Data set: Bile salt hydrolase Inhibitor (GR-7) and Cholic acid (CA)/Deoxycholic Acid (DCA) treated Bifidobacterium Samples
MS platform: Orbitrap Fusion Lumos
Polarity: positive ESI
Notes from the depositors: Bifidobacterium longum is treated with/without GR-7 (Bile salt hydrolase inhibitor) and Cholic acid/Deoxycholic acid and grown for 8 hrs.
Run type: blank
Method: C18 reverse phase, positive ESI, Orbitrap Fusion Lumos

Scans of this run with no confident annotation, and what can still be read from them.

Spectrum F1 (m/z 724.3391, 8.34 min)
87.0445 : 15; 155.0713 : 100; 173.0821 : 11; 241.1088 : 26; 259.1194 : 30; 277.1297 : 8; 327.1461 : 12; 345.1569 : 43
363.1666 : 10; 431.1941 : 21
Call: Composition C32H54NO17+; not identified further. Another ion of the same compound would help confirm this.

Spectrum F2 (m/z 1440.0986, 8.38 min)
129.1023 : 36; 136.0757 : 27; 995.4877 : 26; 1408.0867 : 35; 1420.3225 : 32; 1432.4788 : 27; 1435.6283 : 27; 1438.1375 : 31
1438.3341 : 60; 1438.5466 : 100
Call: Low-mass fragments fit 136.0757 C8H10NO+, 129.1023 C6H13N2O+.

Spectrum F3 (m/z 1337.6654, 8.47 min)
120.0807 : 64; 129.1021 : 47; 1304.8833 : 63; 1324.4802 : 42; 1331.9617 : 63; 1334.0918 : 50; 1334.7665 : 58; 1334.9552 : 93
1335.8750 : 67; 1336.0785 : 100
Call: Low-mass fragments fit 129.1021 C6H13N2O+, 120.0807 C8H10N+.

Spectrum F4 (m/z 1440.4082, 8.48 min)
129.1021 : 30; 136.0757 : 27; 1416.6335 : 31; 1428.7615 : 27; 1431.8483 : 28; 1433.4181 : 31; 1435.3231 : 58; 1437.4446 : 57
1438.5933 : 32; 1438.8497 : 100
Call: Low-mass fragments fit 136.0757 C8H10NO+, 129.1021 C6H13N2O+.

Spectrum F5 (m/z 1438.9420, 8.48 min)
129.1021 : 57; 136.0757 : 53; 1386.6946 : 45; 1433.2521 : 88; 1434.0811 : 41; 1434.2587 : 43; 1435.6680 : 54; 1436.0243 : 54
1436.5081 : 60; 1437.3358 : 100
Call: Low-mass fragments fit 136.0757 C8H10NO+, 129.1021 C6H13N2O+.

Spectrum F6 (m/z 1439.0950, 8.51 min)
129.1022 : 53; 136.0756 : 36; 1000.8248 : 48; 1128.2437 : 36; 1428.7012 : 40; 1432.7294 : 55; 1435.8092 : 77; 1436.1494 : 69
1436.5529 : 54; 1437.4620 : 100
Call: Low-mass fragments fit 136.0756 C8H10NO+, 129.1022 C6H13N2O+.

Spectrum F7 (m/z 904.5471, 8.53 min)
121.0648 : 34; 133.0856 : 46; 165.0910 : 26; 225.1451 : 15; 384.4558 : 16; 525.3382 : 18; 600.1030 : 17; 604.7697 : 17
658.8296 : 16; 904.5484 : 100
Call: Low-mass fragments fit 165.0910 C10H13O2+, 133.0856 C6H13O3+, 121.0648 C8H9O+.

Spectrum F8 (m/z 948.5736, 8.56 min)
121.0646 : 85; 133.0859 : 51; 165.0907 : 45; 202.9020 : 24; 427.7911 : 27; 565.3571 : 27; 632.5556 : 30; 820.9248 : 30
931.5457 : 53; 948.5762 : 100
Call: Precursor loses NH3 to 931.5457. Low-mass fragments fit 165.0907 C10H13O2+, 133.0859 C6H13O3+, 121.0646 C8H9O+.

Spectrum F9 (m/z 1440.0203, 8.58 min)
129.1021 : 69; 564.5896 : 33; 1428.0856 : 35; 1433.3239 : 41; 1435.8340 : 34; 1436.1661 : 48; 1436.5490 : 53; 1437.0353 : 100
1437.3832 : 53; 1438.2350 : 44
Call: Low-mass fragments fit 129.1021 C6H13N2O+.

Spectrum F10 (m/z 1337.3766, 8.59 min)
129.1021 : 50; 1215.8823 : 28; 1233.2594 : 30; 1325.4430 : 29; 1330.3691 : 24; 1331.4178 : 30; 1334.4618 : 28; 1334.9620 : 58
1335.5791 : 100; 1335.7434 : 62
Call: Low-mass fragments fit 129.1021 C6H13N2O+.

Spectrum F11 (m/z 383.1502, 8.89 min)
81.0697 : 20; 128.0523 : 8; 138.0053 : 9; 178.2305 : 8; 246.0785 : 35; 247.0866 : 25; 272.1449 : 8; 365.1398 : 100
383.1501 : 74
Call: Tentative composition C23H19N4O2+. Confidence 0.69.
Candidates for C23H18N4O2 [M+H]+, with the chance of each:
- Cc1cc(C=C(C#N)c2nc3ccccc3[nH]2)c(C)n1-c1ccccc1C(=O)O, p=0.20
- Cc1ccc(N=Nc2nc(-c3ccccc3)c(-c3ccccc3)[nH]2)c(C(=O)O)c1, p=0.03
- none of these, p=0.77
Peak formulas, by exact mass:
- 81.0697: C6H9+
- 246.0785: C16H10N2O+•
- 247.0866: C16H11N2O+
- 365.1398: C23H17N4O+
- 383.1501: precursor

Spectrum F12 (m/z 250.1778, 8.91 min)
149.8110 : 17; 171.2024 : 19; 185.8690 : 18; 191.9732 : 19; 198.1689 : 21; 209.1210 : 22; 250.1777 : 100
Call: Composition C13H25NNaO2+; not identified further. Another ion of the same compound would help confirm this.

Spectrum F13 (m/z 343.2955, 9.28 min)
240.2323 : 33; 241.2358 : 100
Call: Tentative composition C19H39N2O3+. Some main peaks are unassigned, so the spectrum may be mixed.

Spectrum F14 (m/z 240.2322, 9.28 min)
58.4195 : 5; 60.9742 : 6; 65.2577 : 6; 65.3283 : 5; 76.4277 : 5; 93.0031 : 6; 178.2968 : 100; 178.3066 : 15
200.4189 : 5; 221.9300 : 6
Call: Composition C15H30NO+; not identified further. This scan alone may not settle the call. Some main peaks are unassigned, so the spectrum may be mixed.

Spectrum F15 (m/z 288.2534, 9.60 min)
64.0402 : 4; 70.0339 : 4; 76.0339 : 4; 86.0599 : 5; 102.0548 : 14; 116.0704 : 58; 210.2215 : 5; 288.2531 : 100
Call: Likely 2-(dodecylamino)-3-hydroxybutanoic acid, CCCCCCCCCCCCNC(C(=O)O)C(C)O or a close isomer (C16H33NO3, [M+H]+). Confidence 0.76.
Candidates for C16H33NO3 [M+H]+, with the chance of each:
- 2-(dodecylamino)-3-hydroxybutanoic acid, CCCCCCCCCCCCNC(C(=O)O)C(C)O, p=0.34
- 3-[2-hydroxydodecyl(methyl)amino]propanoic acid, CCCCCCCCCCC(O)CN(C)CCC(=O)O, p=0.06
- none of these, p=0.60
Peak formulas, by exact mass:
- 64.0402: CH6NO2+
- 86.0599: C4H8NO+
- 102.0548: C4H8NO2+
- 116.0704: C5H10NO2+
- 210.2215: C14H28N+
- 288.2531: precursor
